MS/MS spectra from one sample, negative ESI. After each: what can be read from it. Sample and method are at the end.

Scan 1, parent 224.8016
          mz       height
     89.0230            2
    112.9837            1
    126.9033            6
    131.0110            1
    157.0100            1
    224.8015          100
Reads as inorganic or metal-containing ion. A better scan would help confirm this. Estimated probability 0.78. RT 3.6 min. Collision energy 25.

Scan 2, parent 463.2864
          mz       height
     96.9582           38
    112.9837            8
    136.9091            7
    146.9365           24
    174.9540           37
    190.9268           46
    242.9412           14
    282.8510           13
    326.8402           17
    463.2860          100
Ion formula probably C27H43O4S-. Some main peaks are unassigned, so the spectrum may be mixed. The spectrum may be mixed. RT 3.6 min. Collision energy 25.

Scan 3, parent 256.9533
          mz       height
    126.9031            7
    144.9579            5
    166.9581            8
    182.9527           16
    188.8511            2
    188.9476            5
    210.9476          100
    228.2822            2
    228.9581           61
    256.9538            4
Reads as inorganic or metal-containing ion. Estimated probability 0.80. RT 3.6 min. Collision energy 25.

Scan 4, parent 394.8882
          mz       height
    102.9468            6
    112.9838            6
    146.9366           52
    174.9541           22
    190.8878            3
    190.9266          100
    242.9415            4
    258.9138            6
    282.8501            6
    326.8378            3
Reads as inorganic or metal-containing ion. Estimated probability 0.80. RT 3.6 min. Collision energy 25.

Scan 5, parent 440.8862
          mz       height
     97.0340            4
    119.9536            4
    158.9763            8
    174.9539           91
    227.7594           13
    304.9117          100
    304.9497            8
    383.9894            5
Reads as inorganic or metal-containing ion. A better scan would help confirm this. Estimated probability 0.78. RT 3.6 min. Collision energy 25.

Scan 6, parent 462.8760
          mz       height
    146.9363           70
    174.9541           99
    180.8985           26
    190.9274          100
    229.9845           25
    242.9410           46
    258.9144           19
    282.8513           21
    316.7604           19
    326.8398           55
Reads as inorganic or metal-containing ion. Estimated probability 0.80. RT 3.6 min. Collision energy 25.

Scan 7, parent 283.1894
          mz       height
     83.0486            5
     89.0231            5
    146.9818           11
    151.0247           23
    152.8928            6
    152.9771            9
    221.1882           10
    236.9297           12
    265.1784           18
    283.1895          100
Ion formula probably C16H27O4-. A better scan would help confirm this. RT 3.6 min. Collision energy 25.

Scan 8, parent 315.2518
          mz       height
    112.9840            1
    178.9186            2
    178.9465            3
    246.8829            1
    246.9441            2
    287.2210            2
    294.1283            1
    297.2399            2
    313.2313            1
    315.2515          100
Ion formula probably C18H35O4-. A better scan would help confirm this. RT 3.6 min. Collision energy 25.

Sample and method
Sample origin: Mus musculus
Instrument: Thermo Q Exactive Plus Orbitrap
Study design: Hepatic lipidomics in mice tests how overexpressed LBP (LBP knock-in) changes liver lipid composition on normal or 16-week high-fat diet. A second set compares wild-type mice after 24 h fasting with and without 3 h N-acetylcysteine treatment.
Sample metadata: treatment: normal diet; material: liver; time: 16 weeks; genotype: wild type; method: negative mode, reversed phase C18
Study: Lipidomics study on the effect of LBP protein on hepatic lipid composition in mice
